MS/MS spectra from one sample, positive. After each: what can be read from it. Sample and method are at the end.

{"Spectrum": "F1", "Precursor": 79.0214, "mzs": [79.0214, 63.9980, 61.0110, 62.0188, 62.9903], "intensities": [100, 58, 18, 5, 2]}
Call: Likely Dimethyl sulfoxide, C[S+](C)[O-] or a close isomer (C2H6OS, [M+H]+). It comes off at 8.3 min. Collision energy 40.
Structure candidates for C2H6OS [M+H]+, most likely first: Dimethyl sulfoxide, C[S+](C)[O-], p=0.45 | something else, p=0.55
Fragment ions: 61.0110 C2H5S+ (H2O lost) | 62.9903 CH3OS+ (CH4 lost) | 79.0214 C2H7OS+ (precursor)

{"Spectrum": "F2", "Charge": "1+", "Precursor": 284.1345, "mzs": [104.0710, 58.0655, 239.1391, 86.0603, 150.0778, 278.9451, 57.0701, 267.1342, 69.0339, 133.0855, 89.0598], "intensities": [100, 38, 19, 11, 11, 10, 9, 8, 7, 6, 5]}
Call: Losses from the precursor: C6H12O6 to 104.0710. Tentative formulas, best first: C10H22NO8+ 0.67. If C10H22NO8+: main product ions: 133.0855 C6H13O3+, 89.0598 C4H9O2+, 69.0339 C4H5O+, 57.0701 C4H9+. It comes off at 8.2 min. Collision energy 40.

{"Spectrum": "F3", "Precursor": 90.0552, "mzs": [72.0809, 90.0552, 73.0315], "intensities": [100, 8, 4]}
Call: The ion is C3H8NO2+. This scan alone may not settle the call. Some main peaks are unassigned, so the spectrum may be mixed. It comes off at 8.2 min. Collision energy 40.

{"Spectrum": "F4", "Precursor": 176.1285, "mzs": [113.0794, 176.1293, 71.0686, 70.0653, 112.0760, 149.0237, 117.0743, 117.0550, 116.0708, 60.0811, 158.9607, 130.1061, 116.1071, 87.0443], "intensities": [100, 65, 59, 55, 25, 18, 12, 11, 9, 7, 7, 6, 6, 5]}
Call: Ion formula probably C8H18NO3+. This scan alone may not settle the call. Some main peaks are unassigned, so the spectrum may be mixed. The spectrum may be mixed. It comes off at 8.2 min. Collision energy 40.

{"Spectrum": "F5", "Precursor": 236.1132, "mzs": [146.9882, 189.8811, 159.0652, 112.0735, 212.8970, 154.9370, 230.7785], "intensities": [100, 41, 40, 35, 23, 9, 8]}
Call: Ion formula probably C9H18NO6+. The call may need more than this one scan. The spectrum may be mixed. It comes off at 8.2 min. Collision energy 40.

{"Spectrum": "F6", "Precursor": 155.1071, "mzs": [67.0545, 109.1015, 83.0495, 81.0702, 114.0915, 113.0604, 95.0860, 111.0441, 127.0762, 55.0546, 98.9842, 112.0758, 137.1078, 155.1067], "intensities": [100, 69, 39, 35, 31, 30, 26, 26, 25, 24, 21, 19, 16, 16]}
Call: Likely formula C9H14O2 ([M+H]+, ion C9H15O2+). It comes off at 8.1 min. Collision energy 40.
Fragment ions: 55.0546 C4H7+ (C5H8O2 lost) | 67.0545 C5H7+ (C4H8O2 lost) | 81.0702 C6H9+ (C3H6O2 lost) | 83.0495 C5H7O+ (C4H8O lost) | 95.0860 C7H11+ (C2H4O2 lost) | 109.1015 C8H13+ (CH2O2 lost) | 111.0441 C6H7O2+ (C3H8 lost) | 113.0604 C6H9O2+ (C3H6 lost) | 127.0762 C7H11O2+ (C2H4 lost) | 155.1067 C9H15O2+ (precursor)

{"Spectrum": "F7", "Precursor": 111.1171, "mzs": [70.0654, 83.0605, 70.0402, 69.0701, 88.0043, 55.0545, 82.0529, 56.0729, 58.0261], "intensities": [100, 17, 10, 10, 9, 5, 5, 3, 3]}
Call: Low-mass fragments fit 69.0701 C5H9+, 55.0545 C4H7+. The spectrum may be mixed. It comes off at 8.3 min. Collision energy 40.

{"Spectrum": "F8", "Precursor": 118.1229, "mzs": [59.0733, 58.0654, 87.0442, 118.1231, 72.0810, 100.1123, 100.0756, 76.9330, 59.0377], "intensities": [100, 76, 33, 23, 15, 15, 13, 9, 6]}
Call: Likely N,N-Diethylethanolamine, CCN(CC)CCO (C6H15NO, [M+H]+). Class: Organonitrogen compounds. The spectrum may be mixed. It comes off at 8.1 min. Collision energy 40.
Structure candidates for C6H15NO [M+H]+, most likely first: N,N-Diethylethanolamine, CCN(CC)CCO, p=0.83 | something else, p=0.17
Fragment ions: 58.0654 C3H8N+ (C3H8O lost) | 72.0810 C4H10N+ (C2H6O lost) | 100.1123 C6H14N+ (H2O lost) | 118.1231 C6H16NO+ (precursor)

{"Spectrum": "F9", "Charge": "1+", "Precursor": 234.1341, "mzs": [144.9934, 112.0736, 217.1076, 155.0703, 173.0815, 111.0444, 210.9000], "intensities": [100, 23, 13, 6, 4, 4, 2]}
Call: Ion formula probably C10H20NO5+. The call may need more than this one scan. The spectrum may be mixed. It comes off at 8.3 min. Collision energy 40.

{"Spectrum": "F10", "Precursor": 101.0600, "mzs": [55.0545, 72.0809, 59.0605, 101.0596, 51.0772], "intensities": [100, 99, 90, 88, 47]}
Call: Likely formula C5H8O2 ([M+H]+, ion C5H9O2+). It comes off at 8.2 min. Collision energy 40.

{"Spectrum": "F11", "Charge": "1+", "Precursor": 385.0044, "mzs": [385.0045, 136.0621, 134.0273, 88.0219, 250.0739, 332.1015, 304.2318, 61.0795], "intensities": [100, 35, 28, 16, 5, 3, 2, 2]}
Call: Low-mass fragments fit 136.0621 C5H6N5+. Commonly read as 136.0621 (protonated adenine), though other structures fit. Tentative formulas, best first: C13H11Cl2N6O2S+ 0.13. It comes off at 8.3 min. Collision energy 40.

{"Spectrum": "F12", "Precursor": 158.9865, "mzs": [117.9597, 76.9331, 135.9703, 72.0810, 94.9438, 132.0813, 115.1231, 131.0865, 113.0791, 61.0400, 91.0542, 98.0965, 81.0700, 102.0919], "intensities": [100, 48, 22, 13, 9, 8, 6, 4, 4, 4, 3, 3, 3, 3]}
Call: Likely inorganic or metal-containing ion. The spectrum may be mixed. It comes off at 8.2 min. Collision energy 40.

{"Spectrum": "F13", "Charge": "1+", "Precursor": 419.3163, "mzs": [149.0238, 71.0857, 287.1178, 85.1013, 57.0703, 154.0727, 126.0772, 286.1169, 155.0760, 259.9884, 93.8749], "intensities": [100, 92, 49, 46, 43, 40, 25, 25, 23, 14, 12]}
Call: Likely formula C26H42O4 ([M+H]+, ion C26H43O4+). The call may need more than this one scan. It comes off at 8.2 min. Collision energy 40.
Fragment ions: 57.0703 C4H9+ | 71.0857 C5H11+ | 85.1013 C6H13+ | 149.0238 C8H5O3+

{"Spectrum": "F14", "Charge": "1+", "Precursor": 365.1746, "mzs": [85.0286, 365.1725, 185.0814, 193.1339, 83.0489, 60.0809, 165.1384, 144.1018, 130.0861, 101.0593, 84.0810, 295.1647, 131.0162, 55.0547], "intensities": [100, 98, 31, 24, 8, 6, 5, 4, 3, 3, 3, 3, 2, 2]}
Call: Low-mass fragments fit 85.0286 C4H5O2+, 60.0809 C3H10N+. Commonly read as 85.0286 (the acylcarnitine marker), though other structures fit. Tentative formulas, best first: C15H29N2O6S+ 0.35. It comes off at 8.1 min. Collision energy 40.

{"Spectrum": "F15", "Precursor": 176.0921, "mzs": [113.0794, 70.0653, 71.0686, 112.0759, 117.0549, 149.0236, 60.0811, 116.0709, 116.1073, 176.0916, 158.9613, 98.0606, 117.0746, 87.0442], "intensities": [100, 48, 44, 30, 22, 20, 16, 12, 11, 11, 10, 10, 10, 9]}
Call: Likely formula C7H13NO4 ([M+H]+, ion C7H14NO4+). The spectrum may be mixed. It comes off at 8.2 min. Collision energy 40.

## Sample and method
MS platform: Thermo Q Exactive HF-X Orbitrap
This injection: method: positive ion data-dependent MS/MS; run type: pooled QC; material: Blood (serum); chromatography: HILIC; SeQuant ZIC- pHILIC (150 x 2.1mm,5um)
Dataset: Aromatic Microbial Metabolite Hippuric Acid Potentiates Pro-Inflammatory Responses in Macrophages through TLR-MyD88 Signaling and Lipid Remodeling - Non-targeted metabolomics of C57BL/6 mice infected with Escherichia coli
